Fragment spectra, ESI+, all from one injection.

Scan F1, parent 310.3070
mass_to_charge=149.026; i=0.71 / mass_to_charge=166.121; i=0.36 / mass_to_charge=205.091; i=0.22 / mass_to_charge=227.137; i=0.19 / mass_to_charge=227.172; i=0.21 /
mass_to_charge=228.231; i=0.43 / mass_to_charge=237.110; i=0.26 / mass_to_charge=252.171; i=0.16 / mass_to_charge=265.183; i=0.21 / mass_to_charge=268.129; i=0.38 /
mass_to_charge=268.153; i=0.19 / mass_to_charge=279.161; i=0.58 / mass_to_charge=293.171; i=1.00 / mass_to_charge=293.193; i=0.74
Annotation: Not annotated. Elutes at 173 s.

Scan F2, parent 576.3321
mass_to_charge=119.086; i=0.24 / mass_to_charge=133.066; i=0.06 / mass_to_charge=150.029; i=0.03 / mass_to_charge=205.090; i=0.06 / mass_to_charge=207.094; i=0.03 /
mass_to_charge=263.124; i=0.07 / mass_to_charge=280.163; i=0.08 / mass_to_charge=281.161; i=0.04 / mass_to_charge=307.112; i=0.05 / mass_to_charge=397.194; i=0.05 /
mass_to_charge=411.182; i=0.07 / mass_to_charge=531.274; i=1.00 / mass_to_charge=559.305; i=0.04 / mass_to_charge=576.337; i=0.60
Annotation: Losses from the precursor: C2H7N to 531.274. Small ions: 119.086 C9H11+. Elutes at 182 s.

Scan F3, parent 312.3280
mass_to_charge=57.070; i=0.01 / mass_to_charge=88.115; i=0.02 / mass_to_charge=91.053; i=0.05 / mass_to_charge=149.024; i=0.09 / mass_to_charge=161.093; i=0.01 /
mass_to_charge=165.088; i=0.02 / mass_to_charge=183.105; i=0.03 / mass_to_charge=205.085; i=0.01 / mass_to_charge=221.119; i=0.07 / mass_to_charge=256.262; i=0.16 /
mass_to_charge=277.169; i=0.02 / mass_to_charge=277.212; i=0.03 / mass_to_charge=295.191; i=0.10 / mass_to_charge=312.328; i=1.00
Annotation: Small ions: 91.053 C7H7+, 57.070 C4H9+. Elutes at 221 s.

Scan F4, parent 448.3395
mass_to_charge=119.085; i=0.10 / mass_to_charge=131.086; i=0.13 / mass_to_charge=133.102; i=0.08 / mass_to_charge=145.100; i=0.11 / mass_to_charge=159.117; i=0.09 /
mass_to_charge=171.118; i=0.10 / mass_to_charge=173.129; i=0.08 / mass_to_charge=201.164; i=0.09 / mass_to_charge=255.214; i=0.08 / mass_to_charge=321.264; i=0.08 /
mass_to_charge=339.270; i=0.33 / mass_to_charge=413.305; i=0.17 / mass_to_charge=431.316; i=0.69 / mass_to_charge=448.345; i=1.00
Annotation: Probably MG 24:6, C27H42O4, as [M+NH4]+. (p = 0.71). Elutes at 160 s.
Assigned peaks: 119.085 C9H11+; 131.086 C10H11+; 145.100 C11H13+; 159.117 C12H15+; 201.164 C15H21+; 321.264 C20H35NO2+•; 339.270 C24H35O+; 413.305 C27H41O3+ loss of H2O + NH3; 431.316 C27H43O4+ loss of NH3; 448.345 precursor

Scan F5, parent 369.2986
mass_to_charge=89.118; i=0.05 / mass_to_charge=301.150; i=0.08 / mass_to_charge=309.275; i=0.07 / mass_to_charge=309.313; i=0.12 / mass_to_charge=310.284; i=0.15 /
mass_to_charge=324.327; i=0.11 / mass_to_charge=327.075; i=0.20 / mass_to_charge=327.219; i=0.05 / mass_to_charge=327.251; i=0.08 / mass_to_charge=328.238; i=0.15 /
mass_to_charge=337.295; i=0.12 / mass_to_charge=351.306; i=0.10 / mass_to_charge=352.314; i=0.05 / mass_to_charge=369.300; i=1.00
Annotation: Losses from the precursor: C3H6 to 327.251, C2H4O2 to 309.275. Elutes at 143 s.

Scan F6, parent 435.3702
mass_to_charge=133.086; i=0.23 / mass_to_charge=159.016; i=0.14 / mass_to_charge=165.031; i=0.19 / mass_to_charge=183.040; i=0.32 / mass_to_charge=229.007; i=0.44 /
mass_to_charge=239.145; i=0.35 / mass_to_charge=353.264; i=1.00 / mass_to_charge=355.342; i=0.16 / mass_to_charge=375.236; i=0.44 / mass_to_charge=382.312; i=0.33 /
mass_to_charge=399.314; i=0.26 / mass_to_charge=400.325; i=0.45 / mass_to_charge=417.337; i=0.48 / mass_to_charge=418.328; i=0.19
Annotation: Small ions: 133.086 C6H13O3+. Elutes at 153 s.

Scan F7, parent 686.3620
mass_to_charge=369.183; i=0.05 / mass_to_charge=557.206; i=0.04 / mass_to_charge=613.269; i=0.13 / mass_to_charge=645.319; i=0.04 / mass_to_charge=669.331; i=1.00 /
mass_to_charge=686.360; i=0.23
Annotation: Tentative formulas, best first: C30H56NO16+ (score 0.40, explains 90%). Losses from the precursor: NH3 to 669.331. Elutes at 159 s.

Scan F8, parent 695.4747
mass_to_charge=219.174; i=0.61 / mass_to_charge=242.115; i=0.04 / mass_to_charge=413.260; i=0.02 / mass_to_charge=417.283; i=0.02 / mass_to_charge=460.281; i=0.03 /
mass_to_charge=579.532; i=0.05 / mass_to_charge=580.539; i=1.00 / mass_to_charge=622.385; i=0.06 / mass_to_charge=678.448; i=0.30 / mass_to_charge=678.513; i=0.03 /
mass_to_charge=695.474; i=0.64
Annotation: Best ion formula, uncertain: C40H63N4O6+. Elutes at 242 s.

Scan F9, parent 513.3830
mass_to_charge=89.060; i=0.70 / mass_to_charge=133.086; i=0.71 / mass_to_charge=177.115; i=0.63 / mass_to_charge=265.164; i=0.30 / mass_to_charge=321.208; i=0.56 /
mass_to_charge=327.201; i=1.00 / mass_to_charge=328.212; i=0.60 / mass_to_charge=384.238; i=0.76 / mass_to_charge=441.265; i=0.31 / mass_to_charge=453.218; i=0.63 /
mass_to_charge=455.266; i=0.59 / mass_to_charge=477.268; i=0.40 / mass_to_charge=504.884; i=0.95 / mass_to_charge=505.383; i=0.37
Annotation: Small ions: 89.060 C4H9O2+. Elutes at 172 s.

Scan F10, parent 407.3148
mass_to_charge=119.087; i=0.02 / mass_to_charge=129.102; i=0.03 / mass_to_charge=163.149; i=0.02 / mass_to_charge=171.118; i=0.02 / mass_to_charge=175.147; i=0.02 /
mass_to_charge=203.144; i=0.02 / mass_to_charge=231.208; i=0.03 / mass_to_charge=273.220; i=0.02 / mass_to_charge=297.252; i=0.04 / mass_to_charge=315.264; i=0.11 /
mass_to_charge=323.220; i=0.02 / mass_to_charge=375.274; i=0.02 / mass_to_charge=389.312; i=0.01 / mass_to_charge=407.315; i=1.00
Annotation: Unknown. Elutes at 171 s.

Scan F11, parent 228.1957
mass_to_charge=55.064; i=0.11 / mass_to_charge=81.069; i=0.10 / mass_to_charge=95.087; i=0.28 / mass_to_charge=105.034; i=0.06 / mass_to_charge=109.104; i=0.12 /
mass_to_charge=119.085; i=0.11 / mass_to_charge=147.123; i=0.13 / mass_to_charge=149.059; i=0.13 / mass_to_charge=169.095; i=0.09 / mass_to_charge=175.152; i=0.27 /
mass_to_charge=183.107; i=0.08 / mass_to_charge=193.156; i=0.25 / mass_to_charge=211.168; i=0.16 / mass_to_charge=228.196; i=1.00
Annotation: Composition C13H26NO2+; not identified further. Elutes at 177 s.

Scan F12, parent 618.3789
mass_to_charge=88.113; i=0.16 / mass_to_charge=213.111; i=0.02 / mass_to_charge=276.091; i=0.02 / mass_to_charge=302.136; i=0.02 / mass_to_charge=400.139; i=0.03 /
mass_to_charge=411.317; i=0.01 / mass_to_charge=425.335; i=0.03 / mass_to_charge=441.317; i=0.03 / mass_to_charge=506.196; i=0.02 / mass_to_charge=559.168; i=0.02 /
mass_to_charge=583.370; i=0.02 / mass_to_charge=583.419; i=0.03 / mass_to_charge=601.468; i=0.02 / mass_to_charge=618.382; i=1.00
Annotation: Tentative formulas, best first: C31H57NO9P+ (score 0.08, explains 63%). Small ions: 88.113 C5H14N+. Elutes at 209 s.

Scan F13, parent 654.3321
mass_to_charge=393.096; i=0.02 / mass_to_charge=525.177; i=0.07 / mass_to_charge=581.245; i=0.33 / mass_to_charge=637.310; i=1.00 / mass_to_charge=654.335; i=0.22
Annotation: Best ion formula, uncertain: C33H54NO8P2+. The call may need more than this one scan. Elutes at 182 s.

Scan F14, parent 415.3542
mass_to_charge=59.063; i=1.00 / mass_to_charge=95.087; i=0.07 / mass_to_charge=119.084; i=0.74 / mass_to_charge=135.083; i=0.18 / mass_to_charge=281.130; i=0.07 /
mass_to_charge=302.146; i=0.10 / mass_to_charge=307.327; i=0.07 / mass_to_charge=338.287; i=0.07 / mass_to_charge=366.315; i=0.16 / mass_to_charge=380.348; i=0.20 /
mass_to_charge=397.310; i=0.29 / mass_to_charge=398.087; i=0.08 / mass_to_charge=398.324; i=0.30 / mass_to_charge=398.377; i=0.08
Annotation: Composition C23H47N2O4+; not identified further. This ion alone may not settle the call. Elutes at 168 s.

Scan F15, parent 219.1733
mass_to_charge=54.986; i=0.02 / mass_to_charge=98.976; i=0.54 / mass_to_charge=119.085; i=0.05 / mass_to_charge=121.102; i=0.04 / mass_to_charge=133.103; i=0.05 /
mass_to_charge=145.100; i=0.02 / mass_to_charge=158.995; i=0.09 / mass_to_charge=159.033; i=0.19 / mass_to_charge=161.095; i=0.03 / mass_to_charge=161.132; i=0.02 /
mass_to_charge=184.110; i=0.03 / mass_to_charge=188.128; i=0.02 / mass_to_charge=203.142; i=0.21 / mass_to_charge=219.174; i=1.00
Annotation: Small ions: 121.102 C9H13+, 119.085 C9H11+. Elutes at 195 s.

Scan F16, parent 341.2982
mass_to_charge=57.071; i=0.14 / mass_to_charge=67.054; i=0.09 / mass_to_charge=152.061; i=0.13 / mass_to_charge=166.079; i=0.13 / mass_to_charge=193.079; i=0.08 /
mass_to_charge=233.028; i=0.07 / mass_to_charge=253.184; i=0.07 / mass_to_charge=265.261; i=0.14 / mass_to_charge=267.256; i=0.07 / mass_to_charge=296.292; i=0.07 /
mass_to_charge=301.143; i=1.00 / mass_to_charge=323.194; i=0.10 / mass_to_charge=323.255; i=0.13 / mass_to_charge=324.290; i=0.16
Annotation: Small ions: 67.054 C5H7+, 57.071 C4H9+. Elutes at 165 s.

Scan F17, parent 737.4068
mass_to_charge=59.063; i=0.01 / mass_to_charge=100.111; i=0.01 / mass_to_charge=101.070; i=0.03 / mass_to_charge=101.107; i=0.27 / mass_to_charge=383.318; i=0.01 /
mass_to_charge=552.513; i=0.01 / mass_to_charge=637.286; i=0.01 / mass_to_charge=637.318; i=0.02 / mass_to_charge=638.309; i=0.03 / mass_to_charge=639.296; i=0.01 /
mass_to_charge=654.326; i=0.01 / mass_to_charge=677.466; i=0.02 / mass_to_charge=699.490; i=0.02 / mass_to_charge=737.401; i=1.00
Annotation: Small ions: 101.107 C5H13N2+, 101.070 C4H9N2O+. Elutes at 156 s.

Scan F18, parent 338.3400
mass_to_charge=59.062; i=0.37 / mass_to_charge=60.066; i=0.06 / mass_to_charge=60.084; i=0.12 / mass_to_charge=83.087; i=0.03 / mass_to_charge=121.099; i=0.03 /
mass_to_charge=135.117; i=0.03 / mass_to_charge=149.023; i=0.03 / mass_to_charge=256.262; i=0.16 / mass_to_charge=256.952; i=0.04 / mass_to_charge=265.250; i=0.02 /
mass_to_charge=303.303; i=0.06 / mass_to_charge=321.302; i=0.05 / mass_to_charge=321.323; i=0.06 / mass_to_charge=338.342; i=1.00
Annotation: Losses from the precursor: H2O + NH3 to 303.303. Small ions: 135.117 C10H15+. Elutes at 221 s.

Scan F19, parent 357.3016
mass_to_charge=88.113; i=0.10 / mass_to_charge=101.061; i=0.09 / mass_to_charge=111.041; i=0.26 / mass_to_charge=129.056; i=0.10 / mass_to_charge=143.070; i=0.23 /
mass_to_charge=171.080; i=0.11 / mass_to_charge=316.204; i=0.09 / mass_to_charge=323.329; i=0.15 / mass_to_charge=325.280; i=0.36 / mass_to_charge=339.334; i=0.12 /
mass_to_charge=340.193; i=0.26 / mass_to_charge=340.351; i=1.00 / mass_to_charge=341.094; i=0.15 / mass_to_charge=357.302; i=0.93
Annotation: Small ions: 143.070 C7H11O3+, 88.113 C5H14N+. Elutes at 246 s.

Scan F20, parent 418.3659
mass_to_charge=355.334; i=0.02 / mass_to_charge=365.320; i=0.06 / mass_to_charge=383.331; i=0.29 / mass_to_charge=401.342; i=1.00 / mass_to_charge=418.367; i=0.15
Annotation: Tentatively 7-Oxocholesterol, CC(C)CCCC(C)C1CCC2C3C(=O)C=C4CC(O)CCC4(C)C3CCC12C (C27H44O2, [M+NH4]+). (p = 0.53). Elutes at 247 s.
Assigned peaks: 365.320 C27H41+ loss of 2 H2O + NH3; 383.331 C27H43O+ loss of H2O + NH3; 401.342 C27H45O2+ loss of NH3; 418.367 precursor
Ranked candidates for C27H44O2 [M+NH4]+: 7-Oxocholesterol, CC(C)CCCC(C)C1CCC2C3C(=O)C=C4CC(O)CCC4(C)C3CCC12C 0.53; CC(C)CCCC(C)C1CCC2C3CC(O)C4=CC(=O)CCC4(C)C3CCC12C 0.11; CC(C)CCCC(C)C1CCC2C3CCC45OC4C(=O)CCC5(C)C3CCC12C 0.06; CC(C)CCCC(C)C1CCC2C3CC(O)=C4CC5OC5CC4(C)C3CCC12C 0.03; not listed 0.27

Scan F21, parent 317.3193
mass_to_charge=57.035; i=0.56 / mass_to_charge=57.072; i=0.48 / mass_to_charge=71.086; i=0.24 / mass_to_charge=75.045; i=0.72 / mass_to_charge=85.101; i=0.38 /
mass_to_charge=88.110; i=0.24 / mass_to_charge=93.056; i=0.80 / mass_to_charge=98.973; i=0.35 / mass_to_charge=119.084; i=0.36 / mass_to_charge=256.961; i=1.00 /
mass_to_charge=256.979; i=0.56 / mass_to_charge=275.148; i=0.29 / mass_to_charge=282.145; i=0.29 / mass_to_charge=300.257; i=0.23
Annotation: Small ions: 85.101 C6H13+. Elutes at 198 s.

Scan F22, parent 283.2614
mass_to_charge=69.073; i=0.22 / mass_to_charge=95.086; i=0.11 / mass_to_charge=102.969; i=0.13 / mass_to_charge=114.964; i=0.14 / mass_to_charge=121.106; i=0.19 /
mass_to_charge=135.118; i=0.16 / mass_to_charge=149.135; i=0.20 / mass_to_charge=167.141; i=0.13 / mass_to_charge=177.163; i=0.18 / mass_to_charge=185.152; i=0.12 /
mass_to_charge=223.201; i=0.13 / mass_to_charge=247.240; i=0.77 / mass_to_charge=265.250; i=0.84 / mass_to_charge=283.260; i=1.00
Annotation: Losses from the precursor: H2O to 265.250, 2 H2O to 247.240. Elutes at 180 s.

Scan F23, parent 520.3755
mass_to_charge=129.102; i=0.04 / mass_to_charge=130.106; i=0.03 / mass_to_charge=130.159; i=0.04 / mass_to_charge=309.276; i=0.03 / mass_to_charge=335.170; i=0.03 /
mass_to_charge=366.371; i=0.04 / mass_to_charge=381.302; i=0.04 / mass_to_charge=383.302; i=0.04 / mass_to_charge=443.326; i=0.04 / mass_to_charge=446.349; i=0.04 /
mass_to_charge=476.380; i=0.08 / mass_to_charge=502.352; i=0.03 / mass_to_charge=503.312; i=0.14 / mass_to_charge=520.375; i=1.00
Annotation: Best ion formula, uncertain: C27H55NO6P+. A better scan would help confirm this. Elutes at 235 s.

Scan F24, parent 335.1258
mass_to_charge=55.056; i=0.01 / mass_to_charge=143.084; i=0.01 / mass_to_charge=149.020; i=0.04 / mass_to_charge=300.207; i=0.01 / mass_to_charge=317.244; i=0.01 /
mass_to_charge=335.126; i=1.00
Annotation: Composition C19H20NaO4+; not identified further. This ion alone may not settle the call. Elutes at 185 s.

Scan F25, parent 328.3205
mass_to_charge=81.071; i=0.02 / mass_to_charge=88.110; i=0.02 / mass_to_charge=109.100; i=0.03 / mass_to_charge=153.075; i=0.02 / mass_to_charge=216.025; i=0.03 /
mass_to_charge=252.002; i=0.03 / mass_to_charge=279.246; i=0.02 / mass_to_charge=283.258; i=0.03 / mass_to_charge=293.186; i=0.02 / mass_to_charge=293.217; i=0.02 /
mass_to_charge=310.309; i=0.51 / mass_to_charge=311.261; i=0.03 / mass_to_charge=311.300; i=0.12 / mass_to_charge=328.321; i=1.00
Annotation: Best ion formula, uncertain: C20H42NO2+. (p = 0.88). Elutes at 181 s.
Assigned peaks: 81.071 C6H9+; 109.100 C8H13+; 310.309 C20H40NO+ loss of H2O; 328.321 precursor
Ranked candidates for C20H41NO2 [M+H]+: NAE 18:0, CCCCCCCCCCCCCCCCCC(=O)NCCO 0.27; N,N-Dimethylsphingosine, CCCCCCCCCCCCCC=CC(O)C(CO)N(C)C 0.04; not listed 0.69

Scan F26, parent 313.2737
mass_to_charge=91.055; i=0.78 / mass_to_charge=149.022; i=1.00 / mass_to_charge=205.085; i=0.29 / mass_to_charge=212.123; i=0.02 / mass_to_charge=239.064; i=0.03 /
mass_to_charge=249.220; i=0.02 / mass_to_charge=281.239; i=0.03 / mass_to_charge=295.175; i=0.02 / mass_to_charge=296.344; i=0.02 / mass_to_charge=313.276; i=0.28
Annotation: Best ion formula, uncertain: C19H37O3+. May be an in-source fragment. Elutes at 185 s.

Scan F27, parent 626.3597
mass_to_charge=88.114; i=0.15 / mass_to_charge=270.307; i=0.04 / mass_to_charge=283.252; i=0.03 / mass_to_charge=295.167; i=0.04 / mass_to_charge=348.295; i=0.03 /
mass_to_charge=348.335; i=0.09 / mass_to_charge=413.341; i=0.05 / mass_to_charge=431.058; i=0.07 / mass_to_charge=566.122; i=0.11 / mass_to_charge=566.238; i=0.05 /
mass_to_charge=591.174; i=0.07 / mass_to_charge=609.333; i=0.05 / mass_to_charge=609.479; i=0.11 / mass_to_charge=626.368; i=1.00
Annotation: Losses from the precursor: NH3 to 609.333. Elutes at 179 s.

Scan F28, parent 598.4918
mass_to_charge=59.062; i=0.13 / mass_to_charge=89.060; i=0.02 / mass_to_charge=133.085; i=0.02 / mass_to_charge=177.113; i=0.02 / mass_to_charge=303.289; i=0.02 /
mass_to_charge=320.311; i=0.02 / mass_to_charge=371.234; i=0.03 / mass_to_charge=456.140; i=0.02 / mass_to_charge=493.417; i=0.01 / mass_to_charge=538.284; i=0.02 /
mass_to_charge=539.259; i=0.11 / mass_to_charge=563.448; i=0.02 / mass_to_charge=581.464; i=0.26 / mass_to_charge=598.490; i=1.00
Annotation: Best ion formula, uncertain: C31H68NO9+. A better scan would help confirm this. (p = 0.69). Elutes at 174 s.
Assigned peaks: 303.289 C18H39O3+; 563.448 C31H63O8+ loss of H2O + NH3; 581.464 C31H65O9+ loss of NH3; 598.490 precursor
Ranked candidates for C31H64O9 [M+NH4]+: CCCCCCCCCCCCCCCOCCOCCOCCOCCOCCOCCOCCOCCO 0.29; CC(C)CCCC(C)CCCC(C)CCOCCOCCOCCOCCOCCOCCOCCOCCO 0.03; not listed 0.68

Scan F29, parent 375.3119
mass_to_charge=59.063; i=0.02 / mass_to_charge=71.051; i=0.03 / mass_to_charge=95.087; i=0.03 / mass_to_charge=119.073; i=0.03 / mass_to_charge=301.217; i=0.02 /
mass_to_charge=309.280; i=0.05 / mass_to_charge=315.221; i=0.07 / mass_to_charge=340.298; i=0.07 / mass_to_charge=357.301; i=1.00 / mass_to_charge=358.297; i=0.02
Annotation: Best ion formula, uncertain: C21H43O5+. This ion alone may not settle the call. (p = 0.51). Elutes at 153 s.
Assigned peaks: 309.280 C20H37O2+ loss of CH6O3; 357.301 C21H41O4+ loss of H2O

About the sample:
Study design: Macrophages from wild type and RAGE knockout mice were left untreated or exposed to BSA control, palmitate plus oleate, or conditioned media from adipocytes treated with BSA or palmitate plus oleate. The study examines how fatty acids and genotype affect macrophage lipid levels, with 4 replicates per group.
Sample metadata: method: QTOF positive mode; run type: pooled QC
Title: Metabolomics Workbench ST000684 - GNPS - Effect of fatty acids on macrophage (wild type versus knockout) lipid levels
